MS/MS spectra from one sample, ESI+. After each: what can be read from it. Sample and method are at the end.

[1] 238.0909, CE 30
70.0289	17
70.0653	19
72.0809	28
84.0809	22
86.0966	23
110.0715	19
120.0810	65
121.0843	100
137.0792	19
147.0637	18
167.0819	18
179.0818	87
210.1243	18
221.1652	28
Best ion formula, uncertain: C11H13N2O4+. What was isolated is the M+1 isotope of that ion.

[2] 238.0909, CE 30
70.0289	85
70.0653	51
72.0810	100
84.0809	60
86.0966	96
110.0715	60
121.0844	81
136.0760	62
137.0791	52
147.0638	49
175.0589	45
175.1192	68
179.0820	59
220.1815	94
Best ion formula, uncertain: C11H13N2O4+. What was isolated is the M+1 isotope of that ion.

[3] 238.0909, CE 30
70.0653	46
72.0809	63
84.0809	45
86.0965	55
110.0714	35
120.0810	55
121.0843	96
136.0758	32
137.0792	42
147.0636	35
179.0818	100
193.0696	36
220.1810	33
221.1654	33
Best ion formula, uncertain: C11H13N2O4+. What was isolated is the M+1 isotope of that ion.

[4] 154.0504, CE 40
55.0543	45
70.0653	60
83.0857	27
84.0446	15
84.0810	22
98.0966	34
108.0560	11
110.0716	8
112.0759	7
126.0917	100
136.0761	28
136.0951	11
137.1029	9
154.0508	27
Best ion formula, uncertain: C7H8NO3+. This scan alone may not settle the call.

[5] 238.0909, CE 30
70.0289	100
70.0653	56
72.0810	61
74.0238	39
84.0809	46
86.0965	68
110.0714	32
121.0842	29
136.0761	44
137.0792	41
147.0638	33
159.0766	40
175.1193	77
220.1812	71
Best ion formula, uncertain: C11H13N2O4+. What was isolated is the M+1 isotope of that ion.

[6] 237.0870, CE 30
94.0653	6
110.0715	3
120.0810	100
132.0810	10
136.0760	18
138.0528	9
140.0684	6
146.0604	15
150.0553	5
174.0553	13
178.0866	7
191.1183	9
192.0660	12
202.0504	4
Likely Formylkynurenine, NC(CC(=O)c1ccccc1NC=O)C(=O)O (C11H12N2O4, [M+H]+). Estimated probability 0.81.
Ranked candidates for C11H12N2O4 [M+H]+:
- Formylkynurenine, NC(CC(=O)c1ccccc1NC=O)C(=O)O (0.81)
- 4-(2-aminophenyl)-2-formamido-4-oxobutanoic acid, Nc1ccccc1C(=O)CC(NC=O)C(=O)O (0.05)
- not listed (0.14)
Fragment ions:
- 94.0653 C6H8N+ (loss of C5H5NO4)
- 120.0810 C8H10N+ (loss of C3H3NO4)
- 132.0810 C9H10N+ (loss of C2H3NO4)
- 136.0760 C8H10NO+ (loss of C3H3NO3)
- 146.0604 C9H8NO+ (loss of C2H5NO3)
- 150.0553 C8H8NO2+ from *C(=O)c1ccccc1NC=O
- 174.0553 C10H8NO2+ (loss of CH5NO2)
- 178.0866 C10H12NO2+ (loss of CHNO2)
- 192.0660 C10H10NO3+ (loss of CH3NO)
- 202.0504 C11H8NO3+ (loss of H2O + NH3)

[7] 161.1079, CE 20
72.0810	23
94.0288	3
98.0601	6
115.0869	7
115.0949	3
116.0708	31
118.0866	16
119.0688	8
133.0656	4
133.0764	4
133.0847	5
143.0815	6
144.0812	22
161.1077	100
Ion C10H13N2+, likely [M+H]+ of C10H12N2; structure open.

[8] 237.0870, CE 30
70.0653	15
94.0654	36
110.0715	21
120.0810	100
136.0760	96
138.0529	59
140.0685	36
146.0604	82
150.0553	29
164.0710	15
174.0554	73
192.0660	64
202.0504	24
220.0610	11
[M+H]+ of C11H12N2O4; best candidate, uncertain: Formylkynurenine, NC(CC(=O)c1ccccc1NC=O)C(=O)O. Estimated probability 0.56.
Ranked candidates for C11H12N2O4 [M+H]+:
- Formylkynurenine, NC(CC(=O)c1ccccc1NC=O)C(=O)O (0.56)
- 4-(2-aminophenyl)-2-formamido-4-oxobutanoic acid, Nc1ccccc1C(=O)CC(NC=O)C(=O)O (0.15)
- not listed (0.29)
Fragment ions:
- 70.0653 C4H8N+ (loss of C7H5NO4)
- 94.0654 C6H8N+ (loss of C5H5NO4)
- 120.0810 C8H10N+ (loss of C3H3NO4)
- 136.0760 C8H10NO+ (loss of C3H3NO3)
- 146.0604 C9H8NO+ (loss of C2H5NO3)
- 150.0553 C8H8NO2+ (loss of C3H5NO2)
- 164.0710 C9H10NO2+ (loss of C2H3NO2)
- 174.0554 C10H8NO2+ (loss of CH5NO2)
- 192.0660 C10H10NO3+ (loss of CH3NO)
- 202.0504 C11H8NO3+ (loss of H2O + NH3)
- 220.0610 C11H10NO4+ (loss of NH3)

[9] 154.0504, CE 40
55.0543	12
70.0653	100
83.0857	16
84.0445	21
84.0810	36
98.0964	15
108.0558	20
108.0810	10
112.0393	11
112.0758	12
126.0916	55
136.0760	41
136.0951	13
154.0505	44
Best ion formula, uncertain: C7H8NO3+. This scan alone may not settle the call.

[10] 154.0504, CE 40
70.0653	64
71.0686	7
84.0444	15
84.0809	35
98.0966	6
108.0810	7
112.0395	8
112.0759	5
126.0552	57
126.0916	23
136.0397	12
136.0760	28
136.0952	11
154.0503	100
Best ion formula, uncertain: C7H8NO3+. Estimated probability 0.74.
Fragment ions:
- 70.0653 C4H8N+ (loss of C3O3)
- 84.0444 C4H6NO+ (loss of C3H2O2)
- 112.0395 C5H6NO2+ (loss of C2H2O)
- 126.0552 C6H8NO2+ (loss of CO)
- 136.0397 C7H6NO2+ (loss of H2O)
- 154.0503 precursor

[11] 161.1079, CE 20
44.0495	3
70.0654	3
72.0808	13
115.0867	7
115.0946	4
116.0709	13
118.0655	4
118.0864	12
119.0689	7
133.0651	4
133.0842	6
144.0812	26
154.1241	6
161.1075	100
Ion C10H13N2+, likely [M+H]+ of C10H12N2; structure open.

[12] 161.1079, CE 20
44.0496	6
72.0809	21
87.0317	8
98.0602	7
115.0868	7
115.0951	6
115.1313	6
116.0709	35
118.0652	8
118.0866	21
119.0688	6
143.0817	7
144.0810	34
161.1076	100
Ion C10H13N2+, likely [M+H]+ of C10H12N2; structure open.

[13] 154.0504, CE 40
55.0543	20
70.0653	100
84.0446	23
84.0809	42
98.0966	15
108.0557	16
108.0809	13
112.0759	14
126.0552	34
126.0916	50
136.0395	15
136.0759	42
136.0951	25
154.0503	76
Ion C7H8NO3+, likely [M+H]+ of C7H7NO3; structure open.

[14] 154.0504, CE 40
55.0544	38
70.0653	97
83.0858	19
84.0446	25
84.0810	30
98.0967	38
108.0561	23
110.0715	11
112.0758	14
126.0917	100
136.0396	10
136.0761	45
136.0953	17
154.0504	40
Best ion formula, uncertain: C7H8NO3+. This scan alone may not settle the call.

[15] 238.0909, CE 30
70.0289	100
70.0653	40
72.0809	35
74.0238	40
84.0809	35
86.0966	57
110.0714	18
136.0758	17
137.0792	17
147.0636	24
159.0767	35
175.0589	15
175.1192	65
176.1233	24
Low-mass fragments fit 159.0767 C6H11N2O3+, 136.0758 C8H10NO+, 110.0714 C5H8N3+, 86.0966 C5H12N+, 84.0809 C5H10N+, 74.0238 C2H4NO2+, 72.0809 C4H10N+, 70.0653 C4H8N+, 70.0289 C3H4NO+. Often a marker: 136.0758 (tyrosine immonium), 110.0714 (histidine immonium), 86.0966 (leucine or isoleucine immonium); isomers are possible.

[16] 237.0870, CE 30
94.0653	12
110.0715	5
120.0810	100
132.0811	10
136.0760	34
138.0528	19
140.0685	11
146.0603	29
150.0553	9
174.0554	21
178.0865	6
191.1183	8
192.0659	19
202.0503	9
Likely Formylkynurenine, NC(CC(=O)c1ccccc1NC=O)C(=O)O (C11H12N2O4, [M+H]+). Estimated probability 0.80.
Ranked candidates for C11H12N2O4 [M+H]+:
- Formylkynurenine, NC(CC(=O)c1ccccc1NC=O)C(=O)O (0.80)
- 4-(2-aminophenyl)-2-formamido-4-oxobutanoic acid, Nc1ccccc1C(=O)CC(NC=O)C(=O)O (0.05)
- not listed (0.15)
Fragment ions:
- 94.0653 C6H8N+ (loss of C5H5NO4)
- 120.0810 C8H10N+ (loss of C3H3NO4)
- 132.0811 C9H10N+ (loss of C2H3NO4)
- 136.0760 C8H10NO+ (loss of C3H3NO3)
- 146.0603 C9H8NO+ (loss of C2H5NO3)
- 150.0553 C8H8NO2+ from *C(=O)c1ccccc1NC=O
- 174.0554 C10H8NO2+ (loss of CH5NO2)
- 178.0865 C10H12NO2+ (loss of CHNO2)
- 192.0659 C10H10NO3+ (loss of CH3NO)
- 202.0503 C11H8NO3+ (loss of H2O + NH3)

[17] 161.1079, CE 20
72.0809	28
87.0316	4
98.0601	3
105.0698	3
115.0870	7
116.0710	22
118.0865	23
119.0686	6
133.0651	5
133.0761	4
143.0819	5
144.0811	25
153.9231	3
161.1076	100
Ion C10H13N2+, likely [M+H]+ of C10H12N2; structure open.

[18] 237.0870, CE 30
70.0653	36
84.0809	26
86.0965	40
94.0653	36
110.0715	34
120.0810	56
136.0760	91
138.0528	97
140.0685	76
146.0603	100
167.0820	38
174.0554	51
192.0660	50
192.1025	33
Likely Formylkynurenine, NC(CC(=O)c1ccccc1NC=O)C(=O)O (C11H12N2O4, [M+H]+). Estimated probability 0.71.
Ranked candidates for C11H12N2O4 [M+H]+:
- Formylkynurenine, NC(CC(=O)c1ccccc1NC=O)C(=O)O (0.71)
- 4-(2-aminophenyl)-2-formamido-4-oxobutanoic acid, Nc1ccccc1C(=O)CC(NC=O)C(=O)O (0.13)
- not listed (0.16)
Fragment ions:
- 70.0653 C4H8N+ (loss of C7H5NO4)
- 84.0809 C5H10N+ (loss of C6H3NO4)
- 94.0653 C6H8N+ (loss of C5H5NO4)
- 120.0810 C8H10N+ (loss of C3H3NO4)
- 136.0760 C8H10NO+ (loss of C3H3NO3)
- 146.0603 C9H8NO+ (loss of C2H5NO3)
- 167.0820 C8H11N2O2+ (loss of C3H2O2)
- 174.0554 C10H8NO2+ (loss of CH5NO2)
- 192.0660 C10H10NO3+ (loss of CH3NO)

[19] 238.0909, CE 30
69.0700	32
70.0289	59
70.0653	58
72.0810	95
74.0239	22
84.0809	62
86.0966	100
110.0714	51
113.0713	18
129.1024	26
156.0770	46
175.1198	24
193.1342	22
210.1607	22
Low-mass fragments fit 156.0770 C6H10N3O2+, 113.0713 C5H9N2O+, 110.0714 C5H8N3+, 86.0966 C5H12N+, 84.0809 C5H10N+, 74.0239 C2H4NO2+, 72.0810 C4H10N+, 70.0653 C4H8N+, 70.0289 C3H4NO+, 69.0700 C5H9+. Often a marker: 110.0714 (histidine immonium), 86.0966 (leucine or isoleucine immonium), 84.0809 (lysine or pipecolate immonium); isomers are possible.

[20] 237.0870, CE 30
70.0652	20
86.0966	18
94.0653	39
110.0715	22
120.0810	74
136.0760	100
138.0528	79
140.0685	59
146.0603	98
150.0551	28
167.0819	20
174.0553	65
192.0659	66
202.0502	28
Likely Formylkynurenine, NC(CC(=O)c1ccccc1NC=O)C(=O)O (C11H12N2O4, [M+H]+). Estimated probability 0.74.
Ranked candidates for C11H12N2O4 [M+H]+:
- Formylkynurenine, NC(CC(=O)c1ccccc1NC=O)C(=O)O (0.74)
- 4-(2-aminophenyl)-2-formamido-4-oxobutanoic acid, Nc1ccccc1C(=O)CC(NC=O)C(=O)O (0.11)
- not listed (0.15)
Fragment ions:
- 70.0652 C4H8N+ (loss of C7H5NO4)
- 94.0653 C6H8N+ (loss of C5H5NO4)
- 120.0810 C8H10N+ (loss of C3H3NO4)
- 136.0760 C8H10NO+ (loss of C3H3NO3)
- 146.0603 C9H8NO+ (loss of C2H5NO3)
- 150.0551 C8H8NO2+ from *C(=O)c1ccccc1NC=O
- 167.0819 C8H11N2O2+ (loss of C3H2O2)
- 174.0553 C10H8NO2+ (loss of CH5NO2)
- 192.0659 C10H10NO3+ (loss of CH3NO)
- 202.0502 C11H8NO3+ (loss of H2O + NH3)

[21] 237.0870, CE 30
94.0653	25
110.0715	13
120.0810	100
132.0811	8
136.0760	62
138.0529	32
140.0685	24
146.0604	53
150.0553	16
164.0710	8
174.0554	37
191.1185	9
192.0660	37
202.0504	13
[M+H]+ of C11H12N2O4; best candidate, uncertain: Formylkynurenine, NC(CC(=O)c1ccccc1NC=O)C(=O)O. Estimated probability 0.57.
Ranked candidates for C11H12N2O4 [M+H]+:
- Formylkynurenine, NC(CC(=O)c1ccccc1NC=O)C(=O)O (0.57)
- 4-(2-aminophenyl)-2-formamido-4-oxobutanoic acid, Nc1ccccc1C(=O)CC(NC=O)C(=O)O (0.12)
- not listed (0.31)
Fragment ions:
- 94.0653 C6H8N+ (loss of C5H5NO4)
- 120.0810 C8H10N+ (loss of C3H3NO4)
- 132.0811 C9H10N+ (loss of C2H3NO4)
- 136.0760 C8H10NO+ (loss of C3H3NO3)
- 146.0604 C9H8NO+ (loss of C2H5NO3)
- 150.0553 C8H8NO2+ (loss of C3H5NO2)
- 164.0710 C9H10NO2+ (loss of C2H3NO2)
- 174.0554 C10H8NO2+ (loss of CH5NO2)
- 192.0660 C10H10NO3+ (loss of CH3NO)
- 202.0504 C11H8NO3+ (loss of H2O + NH3)

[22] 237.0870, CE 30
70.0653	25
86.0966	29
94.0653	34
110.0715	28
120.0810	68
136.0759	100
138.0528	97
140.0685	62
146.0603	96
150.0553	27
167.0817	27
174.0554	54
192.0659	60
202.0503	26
Likely Formylkynurenine, NC(CC(=O)c1ccccc1NC=O)C(=O)O (C11H12N2O4, [M+H]+). Estimated probability 0.74.
Ranked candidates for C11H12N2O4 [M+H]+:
- Formylkynurenine, NC(CC(=O)c1ccccc1NC=O)C(=O)O (0.74)
- 4-(2-aminophenyl)-2-formamido-4-oxobutanoic acid, Nc1ccccc1C(=O)CC(NC=O)C(=O)O (0.11)
- not listed (0.15)
Fragment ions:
- 70.0653 C4H8N+ (loss of C7H5NO4)
- 94.0653 C6H8N+ (loss of C5H5NO4)
- 120.0810 C8H10N+ (loss of C3H3NO4)
- 136.0759 C8H10NO+ (loss of C3H3NO3)
- 146.0603 C9H8NO+ (loss of C2H5NO3)
- 150.0553 C8H8NO2+ from *C(=O)c1ccccc1NC=O
- 167.0817 C8H11N2O2+ (loss of C3H2O2)
- 174.0554 C10H8NO2+ (loss of CH5NO2)
- 192.0659 C10H10NO3+ (loss of CH3NO)
- 202.0503 C11H8NO3+ (loss of H2O + NH3)

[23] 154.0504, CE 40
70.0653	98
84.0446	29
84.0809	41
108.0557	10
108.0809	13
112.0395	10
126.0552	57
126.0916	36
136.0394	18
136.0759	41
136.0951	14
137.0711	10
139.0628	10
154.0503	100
Ion C7H8NO3+, likely [M+H]+ of C7H7NO3; structure open. Estimated probability 0.71.
Fragment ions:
- 70.0653 C4H8N+ (loss of C3O3)
- 84.0446 C4H6NO+ (loss of C3H2O2)
- 112.0395 C5H6NO2+ (loss of C2H2O)
- 126.0552 C6H8NO2+ (loss of CO)
- 136.0394 C7H6NO2+ (loss of H2O)
- 154.0503 precursor

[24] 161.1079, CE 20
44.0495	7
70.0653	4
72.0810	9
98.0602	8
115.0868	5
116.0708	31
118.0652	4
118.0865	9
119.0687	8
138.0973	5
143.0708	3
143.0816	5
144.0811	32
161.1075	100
Ion C10H13N2+, likely [M+H]+ of C10H12N2; structure open.

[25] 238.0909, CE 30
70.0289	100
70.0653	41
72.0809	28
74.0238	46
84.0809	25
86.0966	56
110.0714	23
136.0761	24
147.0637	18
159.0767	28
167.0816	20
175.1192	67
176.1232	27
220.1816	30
Low-mass fragments fit 159.0767 C6H11N2O3+, 136.0761 C8H10NO+, 110.0714 C5H8N3+, 86.0966 C5H12N+, 84.0809 C5H10N+, 74.0238 C2H4NO2+, 72.0809 C4H10N+, 70.0653 C4H8N+, 70.0289 C3H4NO+. Often a marker: 136.0761 (tyrosine immonium), 110.0714 (histidine immonium), 86.0966 (leucine or isoleucine immonium); isomers are possible.

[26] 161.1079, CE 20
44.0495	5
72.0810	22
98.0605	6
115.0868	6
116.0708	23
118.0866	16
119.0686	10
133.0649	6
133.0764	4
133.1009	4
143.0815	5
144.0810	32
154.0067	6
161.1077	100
Ion C10H13N2+, likely [M+H]+ of C10H12N2; structure open.

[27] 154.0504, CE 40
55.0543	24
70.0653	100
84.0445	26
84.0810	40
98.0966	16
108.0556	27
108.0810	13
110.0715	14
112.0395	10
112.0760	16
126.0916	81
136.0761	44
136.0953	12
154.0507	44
Best ion formula, uncertain: C7H8NO3+.

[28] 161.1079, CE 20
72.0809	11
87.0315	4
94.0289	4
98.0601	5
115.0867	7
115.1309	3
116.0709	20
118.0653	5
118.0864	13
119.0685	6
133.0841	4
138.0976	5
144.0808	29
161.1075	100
Ion C10H13N2+, likely [M+H]+ of C10H12N2; structure open.

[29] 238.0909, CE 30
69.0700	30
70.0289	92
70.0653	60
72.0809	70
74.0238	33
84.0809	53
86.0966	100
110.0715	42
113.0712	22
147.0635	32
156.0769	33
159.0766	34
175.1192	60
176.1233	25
Low-mass fragments fit 159.0766 C6H11N2O3+, 156.0769 C6H10N3O2+, 113.0712 C5H9N2O+, 110.0715 C5H8N3+, 86.0966 C5H12N+, 84.0809 C5H10N+, 74.0238 C2H4NO2+, 72.0809 C4H10N+, 70.0653 C4H8N+, 70.0289 C3H4NO+, 69.0700 C5H9+. Often a marker: 110.0715 (histidine immonium), 86.0966 (leucine or isoleucine immonium), 84.0809 (lysine or pipecolate immonium); isomers are possible.

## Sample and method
Source: Bacteroides uniformis
Mass spectrometer: Thermo Orbitrap Exploris 480
Sample metadata: strain: strain H1; material: culture supernatant; medium: tryptic soy broth; condition: MECFS; sample source: Human gut bacteria; chromatography: Reversed phase; CORTECS UPLC T3 (50 x 2.1mm, 1.6um)
Project: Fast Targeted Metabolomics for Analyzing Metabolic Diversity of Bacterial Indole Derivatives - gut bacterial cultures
